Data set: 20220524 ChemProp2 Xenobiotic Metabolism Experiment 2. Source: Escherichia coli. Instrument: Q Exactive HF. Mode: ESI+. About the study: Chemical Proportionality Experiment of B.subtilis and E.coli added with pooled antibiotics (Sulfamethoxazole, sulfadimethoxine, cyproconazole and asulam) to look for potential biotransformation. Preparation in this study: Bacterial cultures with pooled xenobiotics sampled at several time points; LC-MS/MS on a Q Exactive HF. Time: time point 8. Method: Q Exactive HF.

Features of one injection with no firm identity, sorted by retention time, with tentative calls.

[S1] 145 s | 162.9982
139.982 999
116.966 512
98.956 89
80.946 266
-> Likely inorganic or metal-containing ion.

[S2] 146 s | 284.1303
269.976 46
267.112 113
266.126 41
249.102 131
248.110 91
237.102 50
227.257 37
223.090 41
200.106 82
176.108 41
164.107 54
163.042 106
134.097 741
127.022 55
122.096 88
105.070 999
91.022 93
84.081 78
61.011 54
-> C14H22NO3S+; most likely C14H21NO3S as [M+H]+. No structure assigned. This scan alone may not settle the call.
Fragment ions: 61.011: C2H5S+ | 84.081: C5H10N+ | 91.022: C3H7OS+ | 105.070: C8H9+ | 122.096: C8H12N+ | 127.022: C6H7OS+ | 134.097: C9H12N+ | 163.042: C6H11O3S+ | 164.107: C10H14NO+ | 176.108: C11H14NO+ | 248.110: C14H18NOS+ loss of 2 H2O

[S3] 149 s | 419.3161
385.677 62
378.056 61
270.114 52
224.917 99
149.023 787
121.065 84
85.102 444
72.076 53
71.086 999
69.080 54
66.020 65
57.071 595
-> C26H43O4+; most likely C26H42O4 as [M+H]+. No structure assigned. Class: Benzene and substituted derivatives.
Ranked candidates for C26H42O4 [M+H]+: Diisononyl phthalate, CC(C)CCCCCCOC(=O)c1ccccc1C(=O)OCCCCCCC(C)C, p=0.30 | Bis(3,5,5-trimethylhexyl) phthalate, CC(CCOC(=O)c1ccccc1C(=O)OCCC(C)CC(C)(C)C)CC(C)(C)C, p=0.05 | bis(2,4-dimethylheptyl) benzene-1,2-dicarboxylate, CCCC(C)CC(C)COC(=O)c1ccccc1C(=O)OCC(C)CC(C)CCC, p=0.03 | none of these, p=0.62
Fragment ions: 57.071: C4H9+ | 71.086: C5H11+ | 85.102: C6H13+ | 121.065: C8H9O+ | 149.023: C8H5O3+

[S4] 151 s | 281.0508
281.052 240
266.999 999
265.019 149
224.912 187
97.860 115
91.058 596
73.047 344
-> Likely siloxane background ion.

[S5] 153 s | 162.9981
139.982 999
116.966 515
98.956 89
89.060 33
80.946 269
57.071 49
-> Likely inorganic or metal-containing ion.

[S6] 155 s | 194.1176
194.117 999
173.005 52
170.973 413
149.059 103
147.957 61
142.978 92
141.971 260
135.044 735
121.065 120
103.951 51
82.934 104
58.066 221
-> Composition C11H16NO2+; not identified further. This scan alone may not settle the call.
Fragment ions: 58.066: C3H8N+ | 121.065: C8H9O+ loss of C3H7NO | 135.044: C8H7O2+ loss of C3H9N | 149.059: C9H9O2+ loss of C2H7N | 194.117: C11H16NO2+ (precursor)

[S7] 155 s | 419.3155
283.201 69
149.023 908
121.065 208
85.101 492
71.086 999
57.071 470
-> C26H43O4+; most likely C26H42O4 as [M+H]+. No structure assigned.
Ranked candidates for C26H42O4 [M+H]+: Diisononyl phthalate, CC(C)CCCCCCOC(=O)c1ccccc1C(=O)OCCCCCCC(C)C, p=0.30 | Bis(3,5,5-trimethylhexyl) phthalate, CC(CCOC(=O)c1ccccc1C(=O)OCCC(C)CC(C)(C)C)CC(C)(C)C, p=0.05 | bis(2,4-dimethylheptyl) benzene-1,2-dicarboxylate, CCCC(C)CC(C)COC(=O)c1ccccc1C(=O)OCC(C)CC(C)CCC, p=0.03 | none of these, p=0.62
Fragment ions: 57.071: C4H9+ | 71.086: C5H11+ | 85.101: C6H13+ | 121.065: C8H9O+ | 149.023: C8H5O3+

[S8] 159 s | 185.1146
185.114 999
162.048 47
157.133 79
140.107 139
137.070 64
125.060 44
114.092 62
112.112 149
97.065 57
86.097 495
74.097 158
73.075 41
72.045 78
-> Small ions: 140.107 C8H14NO+, 125.060 C7H9O2+, 114.092 C6H12NO+, 112.112 C7H14N+.
